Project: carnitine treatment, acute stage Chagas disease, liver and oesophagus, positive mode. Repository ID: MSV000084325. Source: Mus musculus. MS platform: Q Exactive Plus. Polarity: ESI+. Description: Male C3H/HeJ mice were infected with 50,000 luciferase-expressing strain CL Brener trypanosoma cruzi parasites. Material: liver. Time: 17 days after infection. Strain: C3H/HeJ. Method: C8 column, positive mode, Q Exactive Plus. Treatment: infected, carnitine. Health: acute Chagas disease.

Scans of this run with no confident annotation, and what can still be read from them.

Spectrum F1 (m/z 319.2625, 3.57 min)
55.055[429] C4H7+
57.071[230] C4H9+
67.055[732] C5H7+
69.070[538] C5H9+
79.055[330] C6H7+
81.070[961] C6H9+
83.086[395] C6H11+
91.055[266] C7H7+
93.070[662] C7H9+
95.086[944] C7H11+
97.101[300] C7H13+
105.070[273] C8H9+
107.086[352] C8H11+
109.101[405] C8H13+
111.117[132] C8H15+
119.086[283] C9H11+
121.101[549] C9H13+
123.117[151] C9H15+
131.086[136] C10H11+
133.101[222] C10H13+
135.117[296] C10H15+
147.116[215] C11H15+
149.132[148] C11H17+
163.148[136] C12H19+
269.225[147]
287.236[199] C20H31O+ loss of CH4O
303.304[210]
319.262[999] C21H35O2+ (precursor)
ID: Tentatively the lipid FA 20:3;O methyl ester (C21H36O3, [M+H-H2O]+).

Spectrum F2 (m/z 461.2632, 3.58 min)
55.055[39] C4H7+
57.034[43] C3H5O+
57.071[78] C4H9+
67.055[72] C5H7+
69.070[49] C5H9+
71.086[52] C5H11+
79.055[26] C6H7+
81.070[94] C6H9+
83.086[29] C6H11+
85.101[31] C6H13+
91.055[21] C7H7+
93.070[24] C7H9+
95.086[86] C7H11+
97.101[17] C7H13+
98.984[135]
109.102[31] C8H13+
123.117[17] C9H15+
127.016[29]
137.059[22] C8H9O2+
148.997[157] C2H7NaO4P+
155.010[56]
183.041[116]
184.073[36] C9H12O4+•
201.052[18]
223.034[22] C5H13NaO6P+
313.273[61] C19H37O3+
337.273[178] C19H38NaO3+
461.263[999] C21H43NaO7P+ (precursor)
ID: [M+Na]+ of C21H43O7P; a weak lead is CCCCCCCCCCCCCCCC(=O)OCC(O)COP(=O)(O)OCC or something close to it. Likely class: Glycerophospholipids.
Candidates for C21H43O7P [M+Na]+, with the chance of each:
  CCCCCCCCCCCCCCCC(=O)OCC(O)COP(=O)(O)OCC (0.56)
  CCCCCCCCCCCCCCCC(=O)OCC(O)COP(=O)(OC)OC (0.15)
  not listed (0.29)

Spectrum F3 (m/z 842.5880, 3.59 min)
60.081[60] C3H10N+
71.073[34]
86.097[318] C5H12N+
98.984[36]
125.000[219] C2H6O4P+
184.073[999] C5H15NO4P+
185.077[62]
ID: Tentatively the lipid PC 38:4;O2 (C46H84NO10P, [M+H]+).

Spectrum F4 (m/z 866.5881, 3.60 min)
71.073[37]
86.097[305] C5H12N+
98.984[37]
125.000[212] C2H6O4P+
184.073[999] C5H15NO4P+
185.077[55]
ID: Tentatively the lipid PC 40:6;O2 (C48H84NO10P, [M+H]+).

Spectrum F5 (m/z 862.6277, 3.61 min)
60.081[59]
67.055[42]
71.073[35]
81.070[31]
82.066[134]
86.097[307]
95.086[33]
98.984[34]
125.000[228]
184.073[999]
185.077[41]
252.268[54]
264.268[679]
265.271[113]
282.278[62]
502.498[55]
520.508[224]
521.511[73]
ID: Fragments with one fitting formula: 86.097 C5H12N+, 82.066 C5H8N+, 60.081 C3H10N+. No formula scored well. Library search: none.

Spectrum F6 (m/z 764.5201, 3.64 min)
55.055[132] C4H7+
57.071[303] C4H9+
67.055[410] C5H7+
69.070[151] C5H9+
71.086[207] C5H11+
79.055[305] C6H7+
81.070[332] C6H9+
83.086[99] C6H11+
85.102[99] C6H13+
86.097[262] C5H12N+
91.055[492] C7H7+
93.070[221] C7H9+
95.050[87] C6H7O+
95.086[328] C7H11+
105.070[223] C8H9+
109.101[111] C8H13+
117.070[122] C9H9+
119.086[119] C9H11+
121.102[72] C9H13+
125.000[177] C2H6O4P+
129.070[88] C10H9+
131.085[140] C10H11+
184.073[803] C5H15NO4P+
185.077[134]
622.488[144]
623.501[999]
624.504[357]
625.512[119]
ID: Best ion formula, uncertain: C43H75NO8P+. Likely class: Glycerophospholipids.

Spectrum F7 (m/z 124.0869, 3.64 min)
78.034[17] C5H4N+ loss of CH6N2
80.050[332] C5H6N+ loss of CH4N2
81.045[22] C4H5N2+ loss of C2H5N
81.053[18]
82.053[24]
83.061[78] C4H7N2+ loss of C2H3N
84.045[28]
84.056[19] C3H6N3+ loss of C3H4
96.045[124]
105.070[20]
106.029[26]
107.060[37] C6H7N2+ loss of NH3
108.045[15]
122.071[28]
124.087[999] C6H10N3+ (precursor)
ID: C6H10N3+; most likely C6H9N3 as [M+H]+. No structure assigned.
Candidates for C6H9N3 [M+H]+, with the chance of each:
  2-amino-4,6-dimethylpyrimidine, Cc1cc(C)nc(N)n1 (0.30)
  2,5-dimethylpyrimidin-4-amine, Cc1ncc(C)c(N)n1 (0.06)
  benzene-1,3,5-triamine, Nc1cc(N)cc(N)c1 (0.04)
  not listed (0.60)

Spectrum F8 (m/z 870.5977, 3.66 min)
71.073[36]
86.097[305] C5H12N+
98.984[34]
125.000[221] C2H6O4P+
184.073[999] C5H15NO4P+
185.077[44]
ID: Best ion formula, uncertain: C51H85NO8P+. Likely class: Glycerophospholipids.

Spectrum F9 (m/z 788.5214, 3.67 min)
60.081[51] C3H10N+
71.073[32]
86.097[267] C5H12N+
125.000[189] C2H6O4P+
184.073[999] C5H15NO4P+
185.077[67]
647.501[36]
ID: The ion is C45H75NO8P+. Likely class: Glycerophospholipids. A better scan would help confirm this.

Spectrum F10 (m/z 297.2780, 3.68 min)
55.055[589] C4H7+
57.071[533] C4H9+
67.055[447] C5H7+
69.070[999] C5H9+
69.928[112]
71.086[351] C5H11+
79.055[269] C6H7+
81.070[655] C6H9+
83.086[584] C6H11+
85.102[194] C6H13+
93.070[396] C7H9+
95.086[605] C7H11+
97.065[224] C6H9O+
97.101[430] C7H13+
107.086[352] C8H11+
109.101[244] C8H13+
111.080[148] C7H11O+
111.117[220] C8H15+
121.101[452] C9H13+
123.117[123] C9H15+
125.096[122] C8H13O+
135.117[329] C10H15+
149.132[282] C11H17+
163.148[163] C12H19+
177.164[107]
247.242[596] C18H31+ loss of CH6O2
265.252[507] C18H33O+ loss of CH4O
297.278[143] C19H37O2+ (precursor)
ID: Tentatively the lipid FA 18:1 methyl ester (C19H36O2, [M+H]+).

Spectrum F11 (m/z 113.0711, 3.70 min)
54.035[81] C3H4N+ loss of C2H5NO
56.050[38]
59.050[39]
68.050[351] C4H6N+ loss of CH3NO
69.034[67] C4H5O+ loss of CH4N2
69.070[121]
70.029[999] C3H4NO+ loss of C2H5N
70.066[304] C4H8N+ loss of HNCO
72.045[59] C3H6NO+ loss of C2H3N
79.055[83]
83.061[774] C4H7N2+ loss of CH2O
84.081[36]
86.061[98] C4H8NO+ loss of HCN
86.072[218]
87.044[66]
88.005[161]
89.002[193]
95.024[103]
95.061[50] C5H7N2+ loss of H2O
96.008[551]
96.045[35]
96.081[62]
97.010[101]
98.008[95]
104.082[32]
111.056[69]
111.092[49]
113.071[113] C5H9N2O+ (precursor)
ID: C5H9N2O+; most likely C5H8N2O as [M+H]+. No structure assigned.

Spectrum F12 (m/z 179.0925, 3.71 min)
58.066[306] C3H8N+
67.055[258] C5H7+
68.050[374] C4H6N+
69.034[212] C4H5O+
79.055[273] C6H7+
80.050[221] C5H6N+ loss of C3H5N3O
81.070[213] C6H9+ loss of C2H2N4O
88.022[232]
91.055[593]
93.070[236]
95.050[207] C6H7O+ loss of C2H4N4
95.060[640] C5H7N2+ loss of C3H4N2O
105.070[208]
106.065[226] C7H8N+ loss of CH3N3O
107.086[234]
108.045[460] C6H6NO+ loss of C2H5N3
110.072[204] C5H8N3+ loss of C3H3NO
116.972[531]
119.049[505]
120.081[208]
121.101[195]
132.081[325]
134.060[243]
135.117[221]
137.082[999] C6H9N4+ loss of C2H2O
139.988[401]
152.071[363]
162.091[252] C8H10N4+•
ID: Best ion formula, uncertain: C8H11N4O+.
Candidates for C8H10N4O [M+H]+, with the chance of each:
  Cc1nc(N)nc2c1CCC(=O)N2 (0.05)
  CC(=O)Nc1c(C#N)c(C)nn1C (in silico) (0.04)
  Cc1nc2n(n1)C=C(C=O)C(C)N2 (0.04)
  not listed (0.87)

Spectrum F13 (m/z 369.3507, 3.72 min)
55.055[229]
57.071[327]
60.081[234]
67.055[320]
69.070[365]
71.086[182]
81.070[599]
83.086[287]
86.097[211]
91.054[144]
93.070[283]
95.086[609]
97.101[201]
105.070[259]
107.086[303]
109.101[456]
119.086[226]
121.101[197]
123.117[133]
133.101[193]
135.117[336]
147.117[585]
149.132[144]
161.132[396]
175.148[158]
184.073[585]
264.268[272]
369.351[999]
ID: Fragments with one fitting formula: 161.132 C12H17+, 149.132 C11H17+, 147.117 C11H15+, 135.117 C10H15+, 133.101 C10H13+, 123.117 C9H15+, 121.101 C9H13+, 119.086 C9H11+, 109.101 C8H13+, 107.086 C8H11+, 105.070 C8H9+, 97.101 C7H13+, 95.086 C7H11+, 93.070 C7H9+, 91.054 C7H7+, 86.097 C5H12N+, 83.086 C6H11+, 81.070 C6H9+, 71.086 C5H11+, 69.070 C5H9+, 67.055 C5H7+, 60.081 C3H10N+, 57.071 C4H9+, 55.055 C4H7+. Possible markers: 91.054 (benzyl or tropylium). No formula scored well. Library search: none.

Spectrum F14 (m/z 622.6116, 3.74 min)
55.055[219] C4H7+
57.071[611] C4H9+
67.055[824] C5H7+
69.070[235] C5H9+
71.086[420] C5H11+
79.055[630] C6H7+
81.070[686] C6H9+
83.086[218] C6H11+
85.102[232] C6H13+
91.055[999] C7H7+
93.070[471] C7H9+
95.049[161] C6H7O+
95.086[662] C7H11+
97.101[111] C7H13+
105.070[431] C8H9+
107.086[162] C8H11+
109.101[254] C8H13+
117.070[314] C9H9+
119.086[268] C9H11+
121.101[100] C9H13+
123.117[90] C9H15+
129.070[150] C10H9+
131.085[303] C10H11+
133.101[127] C10H13+
143.085[103] C11H11+
145.101[140] C11H13+
239.236[95] C16H31O+
264.268[156] C18H34N+
ID: C40H80NO3+; most likely C40H79NO3 as [M+H]+. No structure assigned.

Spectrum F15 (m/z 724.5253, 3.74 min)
55.055[239] C4H7+
57.034[133] C3H5O+
57.071[190] C4H9+
67.055[556] C5H7+
69.070[271] C5H9+
79.055[465] C6H7+
81.070[532] C6H9+
83.086[132] C6H11+
86.097[616] C5H12N+
91.055[574] C7H7+
93.070[411] C7H9+
95.086[397] C7H11+
105.070[299] C8H9+
107.086[163] C8H11+
119.086[242] C9H11+
121.101[157] C9H13+
125.000[159] C2H6O4P+
133.101[128] C10H13+
146.982[247]
184.073[779] C5H15NO4P+
185.077[130]
266.284[160] C18H36N+
292.299[239] C20H38N+
361.273[999] C23H37O3+
362.277[230]
364.260[407] C18H39NO4P+
542.490[174]
666.482[412]
ID: Best ion formula, uncertain: C41H75NO7P+.

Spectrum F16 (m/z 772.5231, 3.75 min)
60.081[63] C3H10N+
67.055[98] C5H7+
69.070[31]
71.073[42]
79.055[63] C6H7+
81.070[69] C6H9+
86.097[318] C5H12N+
91.055[82] C7H7+
93.070[63] C7H9+
95.086[64] C7H11+
98.984[31]
104.107[47] C5H14NO+
105.070[48] C8H9+
125.000[230] C2H6O4P+
184.073[999] C5H15NO4P+
185.077[60]
385.273[149]
386.277[32]
388.260[41] C20H39NO4P+
629.544[40]
630.548[30]
ID: Best ion formula, uncertain: C45H75NO7P+. Another ion of the same compound would help confirm this.

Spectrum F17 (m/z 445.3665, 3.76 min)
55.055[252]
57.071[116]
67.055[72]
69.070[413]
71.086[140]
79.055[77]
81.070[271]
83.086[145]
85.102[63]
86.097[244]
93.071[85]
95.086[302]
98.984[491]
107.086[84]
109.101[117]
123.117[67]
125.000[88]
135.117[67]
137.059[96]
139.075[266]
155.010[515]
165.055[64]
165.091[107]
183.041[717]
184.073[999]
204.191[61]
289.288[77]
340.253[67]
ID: Fragments with one fitting formula: 135.117 C10H15+, 123.117 C9H15+, 109.101 C8H13+, 107.086 C8H11+, 95.086 C7H11+, 93.071 C7H9+, 86.097 C5H12N+, 85.102 C6H13+, 83.086 C6H11+, 81.070 C6H9+, 79.055 C6H7+, 71.086 C5H11+, 69.070 C5H9+, 67.055 C5H7+, 57.071 C4H9+, 55.055 C4H7+. No formula scored well. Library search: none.

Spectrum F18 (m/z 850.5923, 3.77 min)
60.081[50] C3H10N+
71.074[38]
86.097[312] C5H12N+
98.984[36]
104.107[37]
125.000[217] C2H6O4P+
184.073[999] C5H15NO4P+
185.077[44]
ID: Tentatively the lipid PC 40:6;O (C48H84NO9P, [M+H]+).

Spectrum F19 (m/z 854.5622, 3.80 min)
60.081[53] C3H10N+
71.074[37]
86.097[331] C5H12N+
98.984[39]
125.000[213]
184.073[999]
185.077[42]
ID: Best ion formula, uncertain: C48H82NNaO8P+. Another ion of the same compound would help confirm this.
